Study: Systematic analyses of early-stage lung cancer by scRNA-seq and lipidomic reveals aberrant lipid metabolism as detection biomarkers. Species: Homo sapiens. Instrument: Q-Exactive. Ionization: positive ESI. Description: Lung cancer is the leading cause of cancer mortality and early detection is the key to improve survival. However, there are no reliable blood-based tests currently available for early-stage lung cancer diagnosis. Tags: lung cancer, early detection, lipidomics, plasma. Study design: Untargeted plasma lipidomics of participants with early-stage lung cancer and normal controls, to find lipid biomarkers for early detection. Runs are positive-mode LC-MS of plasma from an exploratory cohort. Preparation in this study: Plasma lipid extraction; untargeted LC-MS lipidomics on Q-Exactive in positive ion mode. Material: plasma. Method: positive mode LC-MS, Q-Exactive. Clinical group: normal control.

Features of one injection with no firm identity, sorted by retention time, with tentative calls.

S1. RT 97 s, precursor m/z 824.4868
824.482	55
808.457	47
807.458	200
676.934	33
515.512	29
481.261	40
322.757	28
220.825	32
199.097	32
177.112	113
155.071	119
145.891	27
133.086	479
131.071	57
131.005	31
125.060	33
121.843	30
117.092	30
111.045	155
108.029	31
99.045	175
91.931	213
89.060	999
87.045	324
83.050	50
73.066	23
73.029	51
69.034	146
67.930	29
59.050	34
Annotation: Best ion formula, uncertain: C36H74NO19+.
Structure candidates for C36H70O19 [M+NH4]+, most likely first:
9% OCCOCCOCCOCCOCCOCCOCCOCCOC1COC2C(OCCOCCOCCOCCOCCOCCOCCO)COC12 (in silico)
3% OCCOCCOCCOCCOCCOCCOCCOCCOCCOC1COC2C(OCCOCCOCCOCCOCCOCCO)COC12 (in silico)
88% none of these
Peak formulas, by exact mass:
69.034 C4H5O+
73.029 C3H5O2+
83.050 C5H7O+
87.045 C4H7O2+
89.060 C4H9O2+
99.045 C5H7O2+
111.045 C6H7O2+
131.071 C6H11O3+
133.086 C6H13O3+
155.071 C8H11O3+
177.112 C8H17O4+
807.458 C36H71O19+ (loss of NH3)
808.457 C35H70NO19+ (loss of CH4)
824.482 precursor

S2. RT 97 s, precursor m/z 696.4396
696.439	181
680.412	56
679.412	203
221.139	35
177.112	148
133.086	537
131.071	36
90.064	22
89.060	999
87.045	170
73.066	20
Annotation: [M+NH4]+ of C30H62O16, probably HO-PEG15-OH, OCCOCCOCCOCCOCCOCCOCCOCCOCCOCCOCCOCCOCCOCCOCCO. Class: Organooxygen compounds.
Structure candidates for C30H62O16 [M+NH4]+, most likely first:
88% HO-PEG15-OH, OCCOCCOCCOCCOCCOCCOCCOCCOCCOCCOCCOCCOCCOCCOCCO
12% none of these
Peak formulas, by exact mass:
87.045 C4H7O2+
89.060 C4H9O2+
133.086 C6H13O3+
177.112 C8H17O4+
679.412 C30H63O16+ (loss of NH3)
680.412 C29H62NO16+ (loss of CH4)
696.439 precursor

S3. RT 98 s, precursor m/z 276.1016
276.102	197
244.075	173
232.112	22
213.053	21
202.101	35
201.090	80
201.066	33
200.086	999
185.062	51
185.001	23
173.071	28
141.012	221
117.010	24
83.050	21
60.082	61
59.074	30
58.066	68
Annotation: Precursor loses CH4O to 244.075. Low-mass fragments fit 60.082 C3H10N+, 58.066 C3H8N+. Tentative formulas, best first: C10H18N3O4S+ 0.36.

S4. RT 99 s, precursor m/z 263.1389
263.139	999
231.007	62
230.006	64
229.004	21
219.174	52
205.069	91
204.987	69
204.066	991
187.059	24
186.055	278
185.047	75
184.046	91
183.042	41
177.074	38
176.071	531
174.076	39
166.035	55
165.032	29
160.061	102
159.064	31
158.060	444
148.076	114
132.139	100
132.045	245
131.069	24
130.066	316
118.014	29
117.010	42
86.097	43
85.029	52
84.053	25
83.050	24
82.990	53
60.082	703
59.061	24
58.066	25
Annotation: Likely formula C14H18N2O3 ([M+H]+, ion C14H19N2O3+).
Peak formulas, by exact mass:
60.082 C3H10N+
85.029 C4H5O2+
86.097 C5H12N+
130.066 C9H8N+
132.045 C8H6NO+
148.076 C9H10NO+
158.060 C10H8NO+
176.071 C10H10NO2+ (loss of C4H9NO)
186.055 C11H8NO2+ (loss of C3H11NO)
204.066 C11H10NO3+ (loss of C3H9N)
263.139 precursor

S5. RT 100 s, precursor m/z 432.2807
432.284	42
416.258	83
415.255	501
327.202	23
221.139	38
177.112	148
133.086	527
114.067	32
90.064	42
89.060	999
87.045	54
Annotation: [M+NH4]+ of C18H38O10, probably Nonaethylene glycol, OCCOCCOCCOCCOCCOCCOCCOCCOCCO. Class: Organooxygen compounds.
Structure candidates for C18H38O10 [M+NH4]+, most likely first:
87% Nonaethylene glycol, OCCOCCOCCOCCOCCOCCOCCOCCOCCO
13% none of these
Peak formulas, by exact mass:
87.045 C4H7O2+
89.060 C4H9O2+
133.086 C6H13O3+
177.112 C8H17O4+
415.255 C18H39O10+ (loss of NH3)
432.284 precursor

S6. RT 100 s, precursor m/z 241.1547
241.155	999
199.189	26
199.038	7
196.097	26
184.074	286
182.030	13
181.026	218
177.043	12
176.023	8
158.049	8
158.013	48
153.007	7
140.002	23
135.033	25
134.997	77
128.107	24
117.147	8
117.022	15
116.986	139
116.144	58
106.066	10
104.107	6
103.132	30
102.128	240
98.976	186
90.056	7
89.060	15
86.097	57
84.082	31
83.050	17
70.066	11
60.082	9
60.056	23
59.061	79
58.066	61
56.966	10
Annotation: Low-mass fragments fit 116.144 C7H18N+, 102.128 C6H16N+, 89.060 C4H9O2+, 86.097 C5H12N+, 84.082 C5H10N+, 59.061 C2H7N2+, 58.066 C3H8N+.

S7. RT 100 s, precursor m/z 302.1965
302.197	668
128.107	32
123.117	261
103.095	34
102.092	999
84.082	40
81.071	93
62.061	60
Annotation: [M+H]+ of C15H27NO5; best candidate, uncertain: CC1(C)CC(OC(=O)CCC(=O)O)CC(C)(C)N1CCO.
Structure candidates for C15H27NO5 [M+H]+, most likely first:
65% CC1(C)CC(OC(=O)CCC(=O)O)CC(C)(C)N1CCO
5% CC1(C)CC(O)CC(C)(C)N1CCOC(=O)CCC(=O)O
4% CCON1C(C)(C)CC(OC(=O)CCC(=O)O)CC1(C)C
3% CC(O)N1C(C)(C)CC(OC(=O)CCC(=O)O)CC1(C)C
23% none of these
Peak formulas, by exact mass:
62.061 C2H8NO+
81.071 C6H9+
84.082 C5H10N+
102.092 C5H12NO+
123.117 C9H15+
302.197 precursor

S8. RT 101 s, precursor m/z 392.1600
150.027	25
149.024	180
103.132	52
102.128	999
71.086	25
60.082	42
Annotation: Likely formula C21H26ClNO4 ([M+H]+, ion C21H27ClNO4+). Class: Isoquinolines and derivatives. This scan alone may not settle the call.
Structure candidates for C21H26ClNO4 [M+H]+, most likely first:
12% COc1cc(Cl)c(CC2c3cc(OC)c(OC)cc3CCN2C)cc1OC
3% COc1cc2c(cc1OC)C(Cc1ccc(OC)c(OC)c1Cl)N(C)CC2 (in silico)
85% none of these
Peak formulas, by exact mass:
60.082 C3H10N+
102.128 C6H16N+
149.024 C8H5O3+

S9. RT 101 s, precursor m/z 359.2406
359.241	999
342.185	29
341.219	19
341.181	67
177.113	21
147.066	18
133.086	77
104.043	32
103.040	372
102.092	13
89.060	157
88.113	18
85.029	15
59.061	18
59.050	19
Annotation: Likely formula C17H36O6 ([M+Na]+, ion C17H36NaO6+). Class: Organooxygen compounds. Another ion of the same compound would help confirm this.
Peak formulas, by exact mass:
59.050 C3H7O+
85.029 C4H5O2+
89.060 C4H9O2+
103.040 C4H7O3+
133.086 C6H13O3+
147.066 C6H11O4+
177.113 C8H17O4+
359.241 precursor

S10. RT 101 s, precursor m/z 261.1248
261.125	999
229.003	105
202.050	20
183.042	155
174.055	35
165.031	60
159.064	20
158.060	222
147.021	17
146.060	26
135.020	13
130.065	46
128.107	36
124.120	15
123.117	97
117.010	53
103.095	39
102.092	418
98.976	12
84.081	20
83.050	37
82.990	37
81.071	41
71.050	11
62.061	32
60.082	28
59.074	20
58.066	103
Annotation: Best ion formula, uncertain: C14H17N2O3+. This scan alone may not settle the call.
Peak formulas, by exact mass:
58.066 C3H8N+
60.082 C3H10N+
62.061 C2H8NO+
81.071 C6H9+
83.050 C5H7O+
84.081 C5H10N+
102.092 C5H12NO+
130.065 C9H8N+
146.060 C9H8NO+
158.060 C10H8NO+
165.031 C7H5N2O3+ (loss of C7H12)
174.055 C10H8NO2+ (loss of C4H9NO)
202.050 C11H8NO3+ (loss of C3H9N)
261.125 precursor

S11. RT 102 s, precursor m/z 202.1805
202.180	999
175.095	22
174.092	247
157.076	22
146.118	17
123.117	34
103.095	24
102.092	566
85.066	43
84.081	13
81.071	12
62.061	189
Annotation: [M+H]+ of C11H23NO2, probably 4-Hydroxy-1-(2-hydroxyethyl)-2,2,6,6-tetramethylpiperidine, CC1(C)CC(O)CC(C)(C)N1CCO. Class: Piperidines.
Structure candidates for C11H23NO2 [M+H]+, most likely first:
75% 4-Hydroxy-1-(2-hydroxyethyl)-2,2,6,6-tetramethylpiperidine, CC1(C)CC(O)CC(C)(C)N1CCO
4% 1-(2-hydroxyethyl)-2,2,5,6-tetramethylpiperidin-4-ol, CC1C(O)CC(C)(C)N(CCO)C1C
4% 1-(2-hydroxyethyl)-2,2,5,5-tetramethylpiperidin-4-ol, CC1(C)CN(CCO)C(C)(C)CC1O
17% none of these
Peak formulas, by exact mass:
62.061 C2H8NO+
85.066 C5H9O+
102.092 C5H12NO+
123.117 C9H15+ (loss of C2H9NO2)
202.180 precursor

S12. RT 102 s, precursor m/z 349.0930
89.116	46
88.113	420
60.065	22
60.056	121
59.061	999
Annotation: Low-mass fragments fit 88.113 C5H14N+, 59.061 C2H7N2+. Tentative formulas, best first: C10H17N6O6S+ 0.14.

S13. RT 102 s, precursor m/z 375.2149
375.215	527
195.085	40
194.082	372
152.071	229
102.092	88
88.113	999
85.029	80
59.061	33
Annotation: The ion is C22H31O5+. This scan alone may not settle the call. Much of the strong signal is not assigned to this ion.

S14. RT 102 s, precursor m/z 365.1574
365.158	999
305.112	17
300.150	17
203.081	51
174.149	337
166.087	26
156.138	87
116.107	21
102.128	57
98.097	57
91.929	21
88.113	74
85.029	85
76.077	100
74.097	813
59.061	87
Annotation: Best ion formula, uncertain: C14H30KO8+. Another ion of the same compound would help confirm this.

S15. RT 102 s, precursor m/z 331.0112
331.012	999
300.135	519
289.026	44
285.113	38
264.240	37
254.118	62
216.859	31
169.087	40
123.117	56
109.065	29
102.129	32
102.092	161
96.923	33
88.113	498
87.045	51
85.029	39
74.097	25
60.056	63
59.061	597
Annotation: Best ion formula, uncertain: C7H18KO8P2+. Another ion of the same compound would help confirm this. Much of the strong signal is not assigned to this ion.

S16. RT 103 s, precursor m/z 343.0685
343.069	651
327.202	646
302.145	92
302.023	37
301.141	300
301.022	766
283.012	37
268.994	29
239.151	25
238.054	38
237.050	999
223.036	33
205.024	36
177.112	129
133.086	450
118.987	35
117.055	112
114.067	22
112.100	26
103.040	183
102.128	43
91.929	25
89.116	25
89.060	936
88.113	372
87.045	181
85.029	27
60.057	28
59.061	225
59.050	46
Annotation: Precursor loses C3H6 to 301.022. Low-mass fragments fit 117.055 C5H9O3+, 103.040 C4H7O3+, 89.060 C4H9O2+, 88.113 C5H14N+, 87.045 C4H7O2+, 59.061 C2H7N2+. Tentative formulas, best first: C13H16N2O7P+ 0.30; C11H17N2NaO7P+ 0.09.
